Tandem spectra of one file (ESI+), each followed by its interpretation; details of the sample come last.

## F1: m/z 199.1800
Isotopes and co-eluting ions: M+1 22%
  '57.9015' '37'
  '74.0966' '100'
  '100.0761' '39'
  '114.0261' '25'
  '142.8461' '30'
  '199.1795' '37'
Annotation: C11H23N2O+; most likely C11H22N2O as [M+H]+. No structure assigned. Likely class: Organic carbonic acids and derivatives. Estimated probability 0.78. Retention 13.4 min. CE 50.
Assigned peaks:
  74.0966: C4H12N+ (C7H11NO lost)
  100.0761: C5H10NO+ (C6H13N lost)
  199.1795: precursor
Candidates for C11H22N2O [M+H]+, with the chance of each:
  3-cyclohexyl-1,1-diethylurea, CCN(CC)C(=O)NC1CCCCC1 (0.37)
  other (0.63)

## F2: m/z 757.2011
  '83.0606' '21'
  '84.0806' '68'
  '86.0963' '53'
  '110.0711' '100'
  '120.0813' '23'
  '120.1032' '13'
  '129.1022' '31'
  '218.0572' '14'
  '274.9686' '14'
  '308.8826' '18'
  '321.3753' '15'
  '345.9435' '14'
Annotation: Low-mass fragments fit 129.1022 C6H13N2O+, 110.0711 C5H8N3+, 86.0963 C5H12N+, 84.0806 C5H10N+, 83.0606 C4H7N2+. Possible markers: 110.0711 (histidine immonium), 86.0963 (leucine or isoleucine immonium), 84.0806 (lysine or pipecolate immonium). The spectrum may be mixed. Retention 13.4 min. CE 50.

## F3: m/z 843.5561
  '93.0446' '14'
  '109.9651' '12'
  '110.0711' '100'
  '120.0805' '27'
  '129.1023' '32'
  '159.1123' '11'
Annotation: Low-mass fragments fit 159.1123 C7H15N2O2+, 129.1023 C6H13N2O+, 120.0805 C8H10N+, 110.0711 C5H8N3+, 93.0446 C5H5N2+. Possible markers: 120.0805 (phenylalanine immonium), 110.0711 (histidine immonium). The spectrum may be mixed. Retention 13.4 min. CE 50.

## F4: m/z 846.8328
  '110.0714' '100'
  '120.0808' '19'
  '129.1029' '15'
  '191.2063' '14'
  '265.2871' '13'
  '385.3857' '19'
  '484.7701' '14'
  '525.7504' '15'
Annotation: Low-mass fragments fit 120.0808 C8H10N+, 110.0714 C5H8N3+. Possible markers: 120.0808 (phenylalanine immonium), 110.0714 (histidine immonium). The spectrum may be mixed. Retention 13.5 min. CE 50.

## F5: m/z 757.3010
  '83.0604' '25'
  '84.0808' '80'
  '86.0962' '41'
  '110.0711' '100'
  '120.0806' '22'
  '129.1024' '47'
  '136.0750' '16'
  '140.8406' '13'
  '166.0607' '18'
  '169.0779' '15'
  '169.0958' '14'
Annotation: Low-mass fragments fit 129.1024 C6H13N2O+, 120.0806 C8H10N+, 110.0711 C5H8N3+, 86.0962 C5H12N+, 84.0808 C5H10N+, 83.0604 C4H7N2+. Possible markers: 120.0806 (phenylalanine immonium), 110.0711 (histidine immonium), 86.0962 (leucine or isoleucine immonium). The spectrum may be mixed. Retention 13.5 min. CE 50.

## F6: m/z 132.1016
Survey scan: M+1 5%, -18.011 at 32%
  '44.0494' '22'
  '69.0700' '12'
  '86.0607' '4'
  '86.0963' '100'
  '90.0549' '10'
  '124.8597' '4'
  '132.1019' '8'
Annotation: Likely Leucine, CC(C)CC(N)C(=O)O or a close isomer (C6H13NO2, [M+H]+). Estimated probability 0.82. Retention 13.5 min. CE 50.
Assigned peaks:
  44.0494: C2H6N+ (C4H8O2 lost)
  69.0700: C5H9+ (CH5NO2 lost)
  86.0963: C5H12N+ (CH2O2 lost)
  90.0549: C3H8NO2+ (C3H6 lost)
  132.1019: precursor
Candidates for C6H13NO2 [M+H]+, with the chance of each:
  Leucine, CC(C)CC(N)C(=O)O (0.82)
  other (0.18)

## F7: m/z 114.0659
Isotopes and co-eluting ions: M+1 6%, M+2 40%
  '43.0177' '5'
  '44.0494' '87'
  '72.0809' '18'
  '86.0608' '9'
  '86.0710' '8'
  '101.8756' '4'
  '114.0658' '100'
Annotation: [M+H]+ of C4H7N3O, probably Creatinine, CN1CC(=O)NC1=N. Likely class: Carboxylic acids and derivatives. Estimated probability 0.87. Retention 13.5 min. CE 50.
Assigned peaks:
  43.0177: C2H3O+ (C2H5N3 lost)
  44.0494: C2H6N+ (C2H2N2O lost)
  86.0710: C3H8N3+ (CO lost)
  114.0658: precursor
Candidates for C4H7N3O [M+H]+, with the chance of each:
  Creatinine, CN1CC(=O)NC1=N (0.87)
  other (0.13)

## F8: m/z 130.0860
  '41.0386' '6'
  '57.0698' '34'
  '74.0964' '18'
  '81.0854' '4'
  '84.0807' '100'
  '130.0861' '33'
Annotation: C6H12NO2+; most likely C6H11NO2 as [M+H]+. No structure assigned. Estimated probability 0.86. The spectrum may be mixed. Retention 13.5 min. CE 50.
Assigned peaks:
  41.0386: C3H5+ (C3H7NO2 lost)
  57.0698: C4H9+ (C2H3NO2 lost)
  74.0964: C4H12N+ (C2O2 lost)
  84.0807: C5H10N+ (CH2O2 lost)
  130.0861: precursor
Candidates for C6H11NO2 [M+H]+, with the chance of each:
  cycloleucine, NC1(C(=O)O)CCCC1 (0.37)
  (4-methylpyrrolidin-2-yl) formate, CC1CNC(OC=O)C1 (0.03)
  other (0.60)

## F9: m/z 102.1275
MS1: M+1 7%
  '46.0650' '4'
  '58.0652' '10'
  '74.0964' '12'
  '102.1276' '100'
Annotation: [M+H]+ of C6H15N, probably Triethylamine, CCN(CC)CC. Estimated probability 0.71. Retention 13.5 min. CE 50.
Assigned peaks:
  46.0650: C2H8N+ (C4H8 lost)
  58.0652: C3H8N+ (C3H8 lost)
  74.0964: C4H12N+ (C2H4 lost)
  102.1276: precursor
Candidates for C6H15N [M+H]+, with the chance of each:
  Triethylamine, CCN(CC)CC (0.71)
  other (0.29)

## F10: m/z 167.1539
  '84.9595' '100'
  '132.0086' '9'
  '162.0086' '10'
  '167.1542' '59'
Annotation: Best ion formula, uncertain: C10H19N2+. Some main peaks are unassigned, so the spectrum may be mixed. The spectrum may be mixed. Retention 13.5 min. CE 50.

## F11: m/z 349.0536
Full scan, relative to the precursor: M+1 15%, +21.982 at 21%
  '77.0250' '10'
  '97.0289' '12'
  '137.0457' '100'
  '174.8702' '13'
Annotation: [M+H]+ of C10H13N4O8P; a weak lead is Inosine-5'-monophosphate, O=c1nc[nH]c2c1ncn2C1OC(COP(=O)(O)O)C(O)C1O or something close to it. Estimated probability 0.64. Retention 13.5 min. CE 50.
Assigned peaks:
  77.0250: C5H3N+•
  97.0289: C5H5O2+
  137.0457: C5H5N4O+
Candidates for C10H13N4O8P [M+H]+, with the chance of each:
  Inosine-5'-monophosphate, O=c1nc[nH]c2c1ncn2C1OC(COP(=O)(O)O)C(O)C1O (0.49)
  Inosine 2'-phosphate, O=c1nc[nH]c2c1ncn2C1OC(CO)C(O)C1OP(=O)(O)O (0.06)
  O=P(O)(O)OCC1OC(n2cnc3nc(O)ncc32)C(O)C1O (0.05)
  other (0.40)

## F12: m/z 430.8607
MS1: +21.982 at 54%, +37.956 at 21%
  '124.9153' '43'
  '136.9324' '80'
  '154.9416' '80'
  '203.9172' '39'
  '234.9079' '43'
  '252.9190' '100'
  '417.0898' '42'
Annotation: Reads as inorganic or metal-containing ion. Estimated probability 0.80. Retention 13.5 min. CE 50.

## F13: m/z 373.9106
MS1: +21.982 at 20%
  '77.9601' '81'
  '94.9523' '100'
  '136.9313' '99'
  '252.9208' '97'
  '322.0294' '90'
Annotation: Reads as inorganic or metal-containing ion. Estimated probability 0.65. Retention 13.5 min. CE 50.

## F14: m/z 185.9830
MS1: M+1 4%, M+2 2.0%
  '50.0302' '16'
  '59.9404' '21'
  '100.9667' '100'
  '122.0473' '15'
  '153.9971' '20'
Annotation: Reads as inorganic or metal-containing ion. This scan alone may not settle the call. Estimated probability 0.78. Retention 13.5 min. CE 50.

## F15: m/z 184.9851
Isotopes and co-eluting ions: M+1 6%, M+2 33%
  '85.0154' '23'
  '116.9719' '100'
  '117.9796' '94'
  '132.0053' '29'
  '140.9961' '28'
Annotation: Reads as inorganic or metal-containing ion. This scan alone may not settle the call. Estimated probability 0.78. Retention 13.5 min. CE 50.

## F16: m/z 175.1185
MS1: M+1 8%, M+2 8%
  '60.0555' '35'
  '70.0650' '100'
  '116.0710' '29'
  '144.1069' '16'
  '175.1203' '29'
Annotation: [M+H]+ of C6H14N4O2, probably Arginine, NC(N)=NCCCC(N)C(=O)O. Estimated probability 0.89. Retention 13.5 min. CE 50.
Assigned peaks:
  70.0650: C4H8N+ (C2H7N3O2 lost)
  116.0710: C5H10NO2+ (CH5N3 lost)
  175.1203: precursor
Candidates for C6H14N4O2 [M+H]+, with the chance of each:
  Arginine, NC(N)=NCCCC(N)C(=O)O (0.89)
  other (0.11)

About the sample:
Organism or sample type: Homo sapiens (uninfected)
Acquired on: Thermo Orbitrap Exploris 240
Time: 12 h
Health: uninfected
Material: red blood cells
Treatment: vehicle (DMSO)
This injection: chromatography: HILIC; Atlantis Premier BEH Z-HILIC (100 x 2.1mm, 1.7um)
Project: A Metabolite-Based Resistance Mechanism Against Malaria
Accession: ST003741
